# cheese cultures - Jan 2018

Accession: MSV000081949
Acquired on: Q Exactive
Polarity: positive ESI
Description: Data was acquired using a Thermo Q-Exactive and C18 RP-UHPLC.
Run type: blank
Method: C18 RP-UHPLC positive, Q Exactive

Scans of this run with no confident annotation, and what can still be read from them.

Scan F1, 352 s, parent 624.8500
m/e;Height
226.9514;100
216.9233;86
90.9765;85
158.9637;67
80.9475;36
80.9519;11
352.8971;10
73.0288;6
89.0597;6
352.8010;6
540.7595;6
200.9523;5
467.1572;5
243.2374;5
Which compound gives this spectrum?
Likely inorganic or metal-containing ion. Confidence 0.80.

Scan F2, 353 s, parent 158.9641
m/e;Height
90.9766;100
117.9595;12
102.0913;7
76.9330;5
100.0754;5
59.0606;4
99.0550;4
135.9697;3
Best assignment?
Likely inorganic or metal-containing ion. A better scan would help confirm this. Confidence 0.78.

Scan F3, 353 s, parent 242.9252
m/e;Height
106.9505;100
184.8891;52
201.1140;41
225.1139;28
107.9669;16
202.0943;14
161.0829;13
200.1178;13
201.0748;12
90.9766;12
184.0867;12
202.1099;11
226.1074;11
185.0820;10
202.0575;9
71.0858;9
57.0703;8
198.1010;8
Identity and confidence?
Probably not a sample metabolite as such: salt cluster ion, C3HO4F3Na2K+. Confidence 0.93.

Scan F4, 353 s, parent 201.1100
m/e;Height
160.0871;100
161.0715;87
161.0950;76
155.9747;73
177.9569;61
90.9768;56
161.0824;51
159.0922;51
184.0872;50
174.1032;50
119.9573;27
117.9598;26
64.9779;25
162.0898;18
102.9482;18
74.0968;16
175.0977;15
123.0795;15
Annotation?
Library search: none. No formula scored well.

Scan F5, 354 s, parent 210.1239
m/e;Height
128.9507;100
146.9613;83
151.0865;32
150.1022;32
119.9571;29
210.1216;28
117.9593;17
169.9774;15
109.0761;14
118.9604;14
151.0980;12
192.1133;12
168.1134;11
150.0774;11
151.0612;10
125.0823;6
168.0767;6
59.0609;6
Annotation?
Best ion formula, uncertain: C10H16N3O2+. Much of the strong signal is not assigned to this ion.

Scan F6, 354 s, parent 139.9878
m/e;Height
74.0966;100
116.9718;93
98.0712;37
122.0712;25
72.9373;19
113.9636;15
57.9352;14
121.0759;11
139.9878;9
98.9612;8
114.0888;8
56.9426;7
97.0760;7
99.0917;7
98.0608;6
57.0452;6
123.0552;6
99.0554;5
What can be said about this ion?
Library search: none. No formula scored well.

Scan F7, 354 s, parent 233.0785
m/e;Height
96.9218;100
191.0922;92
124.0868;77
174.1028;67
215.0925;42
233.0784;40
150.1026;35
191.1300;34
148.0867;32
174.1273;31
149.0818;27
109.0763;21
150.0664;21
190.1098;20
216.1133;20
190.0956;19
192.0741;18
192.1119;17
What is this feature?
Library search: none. No formula scored well. Small ions: 150.1026 C8H12N3+, 124.0868 C6H10N3+, 109.0763 C6H9N2+.

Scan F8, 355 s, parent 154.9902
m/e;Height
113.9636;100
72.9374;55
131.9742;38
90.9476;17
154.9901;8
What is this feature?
Likely inorganic or metal-containing ion. Confidence 0.80.

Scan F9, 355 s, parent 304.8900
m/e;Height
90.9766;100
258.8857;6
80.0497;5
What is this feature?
Likely inorganic or metal-containing ion. A better scan would help confirm this. Confidence 0.78.

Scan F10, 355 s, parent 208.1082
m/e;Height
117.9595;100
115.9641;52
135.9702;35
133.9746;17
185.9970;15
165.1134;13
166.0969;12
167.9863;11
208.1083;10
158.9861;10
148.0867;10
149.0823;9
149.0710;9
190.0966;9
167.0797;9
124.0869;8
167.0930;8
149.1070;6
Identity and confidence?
Best ion formula, uncertain: C10H14N3O2+. Another ion of the same compound would help confirm this. Much of the strong signal is not assigned to this ion.

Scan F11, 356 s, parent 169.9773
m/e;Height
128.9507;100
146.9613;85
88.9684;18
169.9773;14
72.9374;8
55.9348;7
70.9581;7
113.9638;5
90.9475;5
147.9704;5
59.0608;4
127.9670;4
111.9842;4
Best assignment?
Likely inorganic or metal-containing ion. Confidence 0.80.

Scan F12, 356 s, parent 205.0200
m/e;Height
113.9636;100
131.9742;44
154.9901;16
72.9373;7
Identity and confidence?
Likely inorganic or metal-containing ion. Confidence 0.80.

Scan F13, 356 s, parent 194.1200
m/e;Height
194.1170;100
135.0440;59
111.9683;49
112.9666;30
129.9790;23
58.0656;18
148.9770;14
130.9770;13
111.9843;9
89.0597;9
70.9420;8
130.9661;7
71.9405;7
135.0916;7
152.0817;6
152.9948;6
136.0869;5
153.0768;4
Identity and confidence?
C11H16NO2+; most likely C11H15NO2 as [M+H]+. No structure assigned.

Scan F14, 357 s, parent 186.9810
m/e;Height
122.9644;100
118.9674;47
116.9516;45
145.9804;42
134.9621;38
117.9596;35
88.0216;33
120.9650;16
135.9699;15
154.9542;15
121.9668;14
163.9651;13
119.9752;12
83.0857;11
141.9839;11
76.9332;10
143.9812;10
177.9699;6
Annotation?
Likely inorganic or metal-containing ion. Confidence 0.80.

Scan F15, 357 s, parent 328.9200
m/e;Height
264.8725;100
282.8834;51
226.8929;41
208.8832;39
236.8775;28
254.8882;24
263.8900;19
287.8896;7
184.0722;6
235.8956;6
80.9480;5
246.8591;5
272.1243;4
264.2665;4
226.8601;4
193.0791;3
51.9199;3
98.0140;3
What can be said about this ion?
Likely inorganic or metal-containing ion. Confidence 0.80.

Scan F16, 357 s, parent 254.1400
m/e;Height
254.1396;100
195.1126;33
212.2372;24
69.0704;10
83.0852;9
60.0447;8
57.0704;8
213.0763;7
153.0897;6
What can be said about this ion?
Best ion formula, uncertain: C14H16N5+. Another ion of the same compound would help confirm this.

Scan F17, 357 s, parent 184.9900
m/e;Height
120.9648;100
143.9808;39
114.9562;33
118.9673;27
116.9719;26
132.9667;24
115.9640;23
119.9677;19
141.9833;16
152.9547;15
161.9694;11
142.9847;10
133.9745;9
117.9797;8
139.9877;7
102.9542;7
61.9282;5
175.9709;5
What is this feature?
Likely inorganic or metal-containing ion. Confidence 0.80.

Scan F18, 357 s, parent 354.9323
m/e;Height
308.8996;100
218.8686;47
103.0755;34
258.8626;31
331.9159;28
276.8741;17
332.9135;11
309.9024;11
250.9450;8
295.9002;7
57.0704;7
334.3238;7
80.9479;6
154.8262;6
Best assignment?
Likely inorganic or metal-containing ion. Confidence 0.80.

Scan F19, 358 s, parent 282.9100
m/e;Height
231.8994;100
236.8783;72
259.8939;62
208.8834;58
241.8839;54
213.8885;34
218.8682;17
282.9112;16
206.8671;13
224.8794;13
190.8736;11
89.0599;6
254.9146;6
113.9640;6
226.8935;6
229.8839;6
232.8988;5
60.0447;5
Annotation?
Likely inorganic or metal-containing ion. Confidence 0.80.

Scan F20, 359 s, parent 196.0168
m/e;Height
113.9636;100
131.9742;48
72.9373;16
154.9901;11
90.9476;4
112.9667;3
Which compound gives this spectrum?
Likely inorganic or metal-containing ion. Confidence 0.80.

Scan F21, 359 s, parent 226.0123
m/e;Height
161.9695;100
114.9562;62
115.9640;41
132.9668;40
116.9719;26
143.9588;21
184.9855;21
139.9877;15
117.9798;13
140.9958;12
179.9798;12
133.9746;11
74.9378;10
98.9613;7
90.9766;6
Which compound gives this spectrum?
Likely inorganic or metal-containing ion. Confidence 0.80.

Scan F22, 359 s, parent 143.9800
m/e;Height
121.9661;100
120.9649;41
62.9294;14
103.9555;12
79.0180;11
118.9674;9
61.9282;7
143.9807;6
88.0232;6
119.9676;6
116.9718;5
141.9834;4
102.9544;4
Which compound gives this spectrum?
Likely inorganic or metal-containing ion. Confidence 0.80.

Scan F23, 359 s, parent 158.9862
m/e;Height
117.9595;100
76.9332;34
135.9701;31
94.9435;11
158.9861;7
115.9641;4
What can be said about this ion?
Likely inorganic or metal-containing ion. Confidence 0.80.

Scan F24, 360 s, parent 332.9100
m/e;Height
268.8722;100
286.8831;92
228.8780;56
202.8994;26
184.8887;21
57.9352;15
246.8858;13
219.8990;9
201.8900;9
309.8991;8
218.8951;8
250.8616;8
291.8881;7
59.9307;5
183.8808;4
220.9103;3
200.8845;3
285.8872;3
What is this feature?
Likely inorganic or metal-containing ion. Confidence 0.80.

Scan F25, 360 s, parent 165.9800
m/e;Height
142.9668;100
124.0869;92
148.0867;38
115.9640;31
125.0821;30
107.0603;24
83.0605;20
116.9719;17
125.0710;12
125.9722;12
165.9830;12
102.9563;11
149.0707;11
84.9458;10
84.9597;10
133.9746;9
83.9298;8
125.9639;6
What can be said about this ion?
Likely inorganic or metal-containing ion. A better scan would help confirm this. Confidence 0.78.
